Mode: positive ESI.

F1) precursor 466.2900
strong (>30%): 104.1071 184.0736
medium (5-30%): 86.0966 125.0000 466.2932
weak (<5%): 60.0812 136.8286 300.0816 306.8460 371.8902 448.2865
Ion C22H45NO7P+, likely [M+H]+ of C22H44NO7P; structure open. Likely class: Glycerophospholipids. Elutes at 313 s.
Peak formulas, by exact mass: 466.2932 C22H45NO7P+ (precursor); 184.0736 C5H15NO4P+; 125.0000 C2H6O4P+; 104.1071 C5H14NO+; 86.0966 C5H12N+

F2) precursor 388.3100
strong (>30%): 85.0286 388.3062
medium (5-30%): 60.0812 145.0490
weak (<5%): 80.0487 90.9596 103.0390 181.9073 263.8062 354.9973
By mass alone: 85.0286 C4H5O2+, 60.0812 C3H10N+. Possible markers: 85.0286 (the acylcarnitine marker). Elutes at 313 s.

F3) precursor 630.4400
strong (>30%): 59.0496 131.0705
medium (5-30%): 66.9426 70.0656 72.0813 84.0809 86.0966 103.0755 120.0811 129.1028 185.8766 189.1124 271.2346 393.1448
Ion formula probably C30H64NO12+. Elutes at 315 s.
Possible structures for C30H60O12 [M+NH4]+ (probability): 0.07 CC(O)COC(C)COC(C)COC(C)COC(C)COC(C)COC(C)COC(C)COC(C)COC(C)C(=O)O (in silico); 0.04 CC(O)COC(C)COC(C)COC(C)COC(C)COC(C)COC(C)COC(C)COC(C)COCCC(=O)O; 0.89 not listed
Peak formulas, by exact mass: 189.1124 C9H17O4+; 131.0705 C6H11O3+; 103.0755 C5H11O2+; 59.0496 C3H7O+

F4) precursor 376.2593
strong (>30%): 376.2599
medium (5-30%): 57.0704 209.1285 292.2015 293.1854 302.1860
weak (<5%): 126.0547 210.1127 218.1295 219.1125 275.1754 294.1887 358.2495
Likely CC(C)(C)C(=O)Nc1cc(NC(=O)C(C)(C)C)cc(NC(=O)C(C)(C)C)c1 (C21H33N3O3, [M+H]+). Likely class: Benzene and substituted derivatives. Elutes at 317 s.
Possible structures for C21H33N3O3 [M+H]+ (probability): 0.74 CC(C)(C)C(=O)Nc1cc(NC(=O)C(C)(C)C)cc(NC(=O)C(C)(C)C)c1; 0.26 not listed
Peak formulas, by exact mass: 376.2599 C21H34N3O3+ (precursor); 358.2495 C21H32N3O2+ (H2O lost); 302.1860 C17H24N3O2+ (C4H10O lost); 293.1854 C16H25N2O3+ (C5H9N lost); 292.2015 C16H26N3O2+ (piece *Nc1cc(NC(=O)C(C)(C)C)cc(NC(=O)C(C)(C)C)c1); 275.1754 C16H23N2O2+ (piece *c1cc(NC(=O)C(C)(C)C)cc(NC(=O)C(C)(C)C)c1); 218.1295 C12H16N3O+ (C9H18O2 lost); 209.1285 C11H17N2O2+ (C10H17NO lost); 126.0547 C6H8NO2+; 57.0704 C4H9+ (piece *C(C)(C)C)

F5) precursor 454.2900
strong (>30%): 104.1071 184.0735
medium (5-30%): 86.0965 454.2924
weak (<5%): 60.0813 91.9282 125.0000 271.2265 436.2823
Probably LPC 13:0, C21H44NO7P, as [M+H]+. Elutes at 318 s.
Peak formulas, by exact mass: 454.2924 C21H45NO7P+ (precursor); 184.0735 C5H15NO4P+; 125.0000 C2H6O4P+; 104.1071 C5H14NO+; 86.0965 C5H12N+

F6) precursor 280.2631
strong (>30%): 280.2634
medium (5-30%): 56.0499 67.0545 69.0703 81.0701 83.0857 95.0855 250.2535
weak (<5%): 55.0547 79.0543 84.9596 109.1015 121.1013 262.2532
Tentatively the lipid SPB 18:2;O2 (C18H35NO2, [M+H-H2O]+). Elutes at 323 s.
Peak formulas, by exact mass: 280.2634 C18H34NO+ (precursor); 262.2532 C18H32N+ (H2O lost); 250.2535 C17H32N+ (CH2O lost); 121.1013 C9H13+ (C9H21NO lost); 109.1015 C8H13+ (C10H21NO lost); 95.0855 C7H11+ (C11H23NO lost); 83.0857 C6H11+ (C12H23NO lost); 81.0701 C6H9+ (C12H25NO lost); 79.0543 C6H7+; 69.0703 C5H9+; 67.0545 C5H7+; 56.0499 C3H6N+; 55.0547 C4H7+

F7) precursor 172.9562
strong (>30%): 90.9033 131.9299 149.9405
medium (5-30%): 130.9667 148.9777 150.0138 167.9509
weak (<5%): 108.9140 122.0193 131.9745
Likely inorganic or metal-containing ion. Elutes at 324 s.

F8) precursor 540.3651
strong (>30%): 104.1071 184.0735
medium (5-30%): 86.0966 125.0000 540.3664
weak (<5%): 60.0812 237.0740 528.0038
Ion C26H55NO8P+, likely [M+H]+ of C26H54NO8P; structure open. Elutes at 325 s.
Peak formulas, by exact mass: 540.3664 C26H55NO8P+ (precursor); 184.0735 C5H15NO4P+; 125.0000 C2H6O4P+; 104.1071 C5H14NO+; 86.0966 C5H12N+

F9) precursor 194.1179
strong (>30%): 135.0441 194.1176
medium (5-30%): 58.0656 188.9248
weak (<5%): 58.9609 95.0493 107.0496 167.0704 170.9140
[M]+ of C11H16NO2; best candidate, uncertain: (4-carboxyphenyl)methyl-trimethylazanium, C[N+](C)(C)Cc1ccc(C(=O)O)cc1. Elutes at 334 s.
Possible structures for C11H16NO2 [M]+ (probability): 0.56 (4-carboxyphenyl)methyl-trimethylazanium, C[N+](C)(C)Cc1ccc(C(=O)O)cc1; 0.06 (3-carboxyphenyl)methyl-trimethylazanium, C[N+](C)(C)Cc1cccc(C(=O)O)c1; 0.38 not listed
Peak formulas, by exact mass: 194.1176 C11H16NO2+ (precursor); 135.0441 C8H7O2+ (C3H9N lost); 58.0656 C3H8N+ (C8H8O2 lost)

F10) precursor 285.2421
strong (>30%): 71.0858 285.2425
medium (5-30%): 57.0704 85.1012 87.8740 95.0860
Tentatively the lipid MG 14:0 (C17H34O4, [M+H-H2O]+). Elutes at 335 s.
Peak formulas, by exact mass: 285.2425 C17H33O3+ (precursor); 95.0860 C7H11+ (C10H22O3 lost); 85.1012 C6H13+; 71.0858 C5H11+; 57.0704 C4H9+

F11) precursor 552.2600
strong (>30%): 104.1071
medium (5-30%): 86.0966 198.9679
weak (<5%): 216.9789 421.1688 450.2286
Tentative formulas, best first: C26H43NNaO8S+ 0.52. If right, neutral C26H43NO8S, [M+Na]+. If C26H43NNaO8S+: fragment formulas: 450.2286 C22H37NNaO5S+, 198.9679 C5H4NaO5S+, 104.1071 C5H14NO+, 86.0966 C5H12N+. Elutes at 337 s.

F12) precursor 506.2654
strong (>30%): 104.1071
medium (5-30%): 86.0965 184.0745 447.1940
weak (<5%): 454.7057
Tentatively the lipid LPC 14:0 (C22H46NO7P, [M+K]+). Elutes at 338 s.
Peak formulas, by exact mass: 104.1071 C5H14NO+; 86.0965 C5H12N+

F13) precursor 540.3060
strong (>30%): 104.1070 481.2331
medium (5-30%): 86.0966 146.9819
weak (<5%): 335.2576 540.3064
Ion C26H48NNaO7P+, likely [M+Na]+ of C26H48NO7P; structure open. Elutes at 342 s.
Peak formulas, by exact mass: 540.3064 C26H48NNaO7P+ (precursor); 481.2331 C23H39NaO7P+ (C3H9N lost); 146.9819 C2H5NaO4P+; 104.1070 C5H14NO+; 86.0966 C5H12N+

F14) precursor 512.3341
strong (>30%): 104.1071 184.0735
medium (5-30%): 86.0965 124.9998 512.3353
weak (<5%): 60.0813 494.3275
Tentatively the lipid LPC 16:0;O (C24H50NO8P, [M+H]+). Elutes at 343 s.
Peak formulas, by exact mass: 512.3353 C24H51NO8P+ (precursor); 184.0735 C5H15NO4P+; 124.9998 C2H6O4P+; 104.1071 C5H14NO+; 86.0965 C5H12N+

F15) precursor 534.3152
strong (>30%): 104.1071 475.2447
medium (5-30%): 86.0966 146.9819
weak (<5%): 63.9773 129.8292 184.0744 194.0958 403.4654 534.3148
Tentatively the lipid LPC 16:0;O (C24H50NO8P, [M+Na]+). Elutes at 343 s.
Peak formulas, by exact mass: 534.3148 C24H50NNaO8P+ (precursor); 475.2447 C21H41NaO8P+ (C3H9N lost); 146.9819 C2H5NaO4P+; 104.1071 C5H14NO+; 86.0966 C5H12N+

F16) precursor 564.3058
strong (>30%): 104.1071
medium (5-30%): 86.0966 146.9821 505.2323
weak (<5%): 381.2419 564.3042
Tentatively the lipid LPC 20:5 (C28H48NO7P, [M+Na]+). Elutes at 344 s.
Peak formulas, by exact mass: 564.3042 C28H48NNaO7P+ (precursor); 505.2323 C25H39NaO7P+ (C3H9N lost); 146.9821 C2H5NaO4P+; 104.1071 C5H14NO+; 86.0966 C5H12N+

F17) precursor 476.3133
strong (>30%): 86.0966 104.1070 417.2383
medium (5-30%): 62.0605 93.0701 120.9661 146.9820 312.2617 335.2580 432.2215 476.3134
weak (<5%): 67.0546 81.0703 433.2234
Probably LPC O-14:0, C22H48NO6P, as [M+Na]+. Elutes at 344 s.
Peak formulas, by exact mass: 476.3134 C22H48NNaO6P+ (precursor); 417.2383 C19H39NaO6P+ (C3H9N lost); 335.2580 C21H35O3+ (CH13NNaO3P lost); 146.9820 C2H5NaO4P+; 104.1070 C5H14NO+; 93.0701 C7H9+; 86.0966 C5H12N+; 81.0703 C6H9+; 62.0605 C2H8NO+

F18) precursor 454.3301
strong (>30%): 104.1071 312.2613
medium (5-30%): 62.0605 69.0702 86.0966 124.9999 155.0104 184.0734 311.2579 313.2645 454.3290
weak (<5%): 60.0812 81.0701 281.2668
Tentatively the lipid LPC O-14:0 (C22H48NO6P, [M+H]+). Elutes at 345 s.
Peak formulas, by exact mass: 454.3290 C22H49NO6P+ (precursor); 311.2579 C19H35O3+ (C3H14NO3P lost); 184.0734 C5H15NO4P+; 155.0104 C3H8O5P+; 124.9999 C2H6O4P+; 104.1071 C5H14NO+; 86.0966 C5H12N+; 81.0701 C6H9+; 69.0702 C5H9+; 62.0605 C2H8NO+; 60.0812 C3H10N+

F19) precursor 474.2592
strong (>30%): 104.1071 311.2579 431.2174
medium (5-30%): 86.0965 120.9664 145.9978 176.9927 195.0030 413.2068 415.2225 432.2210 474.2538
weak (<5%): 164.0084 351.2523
Tentatively the lipid LPE 16:1 (C21H42NO7P, [M+Na]+). Elutes at 345 s.
Peak formulas, by exact mass: 431.2174 C19H37NaO7P+ (C2H5N lost); 415.2225 C19H37NaO6P+ (C2H5NO lost); 413.2068 C19H35NaO6P+ (C2H7NO lost); 351.2523 C19H36NaO4+ (C2H6NO3P lost); 311.2579 C19H35O3+ (C2H7NNaO4P lost); 195.0030 C3H9NaO6P+; 176.9927 C3H7NaO5P+; 164.0084 C2H8NNaO4P+; 145.9978 C2H6NNaO3P+; 104.1071 C5H14NO+; 86.0965 C5H12N+

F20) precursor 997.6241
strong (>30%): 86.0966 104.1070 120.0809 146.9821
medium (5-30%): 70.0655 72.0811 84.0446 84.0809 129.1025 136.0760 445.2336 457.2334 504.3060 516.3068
By mass alone: 136.0760 C8H10NO+, 129.1025 C6H13N2O+, 120.0809 C8H10N+, 104.1070 C5H14NO+, 86.0966 C5H12N+, 84.0809 C5H10N+, 84.0446 C4H6NO+, 72.0811 C4H10N+, 70.0655 C4H8N+. Possible markers: 136.0760 (tyrosine immonium), 120.0809 (phenylalanine immonium), 104.1070 (choline). Elutes at 348 s.

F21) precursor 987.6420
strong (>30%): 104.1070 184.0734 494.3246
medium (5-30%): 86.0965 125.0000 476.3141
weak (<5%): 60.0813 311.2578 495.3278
Ion formula probably C48H97N2O14P2+. Likely class: Glycerophospholipids. Elutes at 349 s.
Peak formulas, by exact mass: 494.3246 C24H49NO7P+; 476.3141 C24H47NO6P+; 184.0734 C5H15NO4P+; 125.0000 C2H6O4P+; 104.1070 C5H14NO+; 86.0965 C5H12N+; 60.0813 C3H10N+

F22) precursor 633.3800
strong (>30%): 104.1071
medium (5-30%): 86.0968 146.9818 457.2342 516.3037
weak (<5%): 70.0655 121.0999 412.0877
By mass alone: 104.1071 C5H14NO+, 86.0968 C5H12N+. Possible markers: 104.1071 (choline), 86.0968 (leucine or isoleucine immonium). Elutes at 350 s.

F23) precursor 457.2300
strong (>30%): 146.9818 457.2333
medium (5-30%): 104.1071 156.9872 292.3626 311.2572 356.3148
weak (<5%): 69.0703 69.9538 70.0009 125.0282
By mass alone: 104.1071 C5H14NO+, 69.0703 C5H9+. Possible markers: 104.1071 (choline). Elutes at 351 s.

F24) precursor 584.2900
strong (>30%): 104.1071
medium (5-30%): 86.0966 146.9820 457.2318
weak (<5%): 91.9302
Tentatively the lipid LPC 20:4 or its isomer PC O-20:4 (C28H50NO7P, [M+K]+). The selected precursor is its M+2 isotope peak. Elutes at 351 s.

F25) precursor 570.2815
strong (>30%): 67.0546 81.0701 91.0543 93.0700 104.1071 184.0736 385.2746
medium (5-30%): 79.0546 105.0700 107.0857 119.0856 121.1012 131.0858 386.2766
Tentatively the lipid LPS 22:6 (C28H44NO9P, [M+H]+). This scan alone may not settle the call. Elutes at 354 s.
Peak formulas, by exact mass: 385.2746 C25H37O3+ (C3H8NO6P lost); 184.0736 C5H15NO4P+; 131.0858 C10H11+; 121.1012 C9H13+; 119.0856 C9H11+; 107.0857 C8H11+; 105.0700 C8H9+; 104.1071 C5H14NO+; 93.0700 C7H9+; 91.0543 C7H7+; 81.0701 C6H9+; 79.0546 C6H7+; 67.0546 C5H7+

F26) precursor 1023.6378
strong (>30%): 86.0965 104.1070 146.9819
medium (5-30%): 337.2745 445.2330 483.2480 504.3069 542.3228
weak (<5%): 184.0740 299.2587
By mass alone: 104.1070 C5H14NO+, 86.0965 C5H12N+. Possible markers: 104.1070 (choline). Elutes at 355 s.

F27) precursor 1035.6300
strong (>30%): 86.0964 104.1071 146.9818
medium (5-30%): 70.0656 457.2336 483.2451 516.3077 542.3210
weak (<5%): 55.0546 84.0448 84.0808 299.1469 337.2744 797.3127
By mass alone: 104.1071 C5H14NO+, 86.0964 C5H12N+, 70.0656 C4H8N+. Possible markers: 104.1071 (choline). Elutes at 355 s.

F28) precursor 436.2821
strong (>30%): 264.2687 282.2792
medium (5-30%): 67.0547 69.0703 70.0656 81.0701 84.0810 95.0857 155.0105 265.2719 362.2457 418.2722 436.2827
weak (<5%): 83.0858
Probably LPE O-16:2, C21H42NO6P, as [M+H]+. Elutes at 356 s.
Peak formulas, by exact mass: 436.2827 C21H43NO6P+ (precursor); 418.2722 C21H41NO5P+ (H2O lost); 362.2457 C18H37NO4P+ (C3H6O2 lost); 282.2792 C18H36NO+ (C3H7O5P lost); 264.2687 C18H34N+ (C3H9O6P lost); 155.0105 C3H8O5P+; 95.0857 C7H11+; 84.0810 C5H10N+; 83.0858 C6H11+; 81.0701 C6H9+; 70.0656 C4H8N+; 69.0703 C5H9+; 67.0547 C5H7+

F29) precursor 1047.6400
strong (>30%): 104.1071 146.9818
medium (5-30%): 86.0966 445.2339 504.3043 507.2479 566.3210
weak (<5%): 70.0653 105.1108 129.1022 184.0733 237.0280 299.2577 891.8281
By mass alone: 104.1071 C5H14NO+, 86.0966 C5H12N+. Possible markers: 104.1071 (choline). Elutes at 357 s.

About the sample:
Species: Mus musculus
Mass spectrometer: Q Exactive
Material: colon
Extract: methanol-water (1:1)
Method: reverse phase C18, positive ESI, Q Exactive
Title: ABX 3D Mouse Plates 1-16
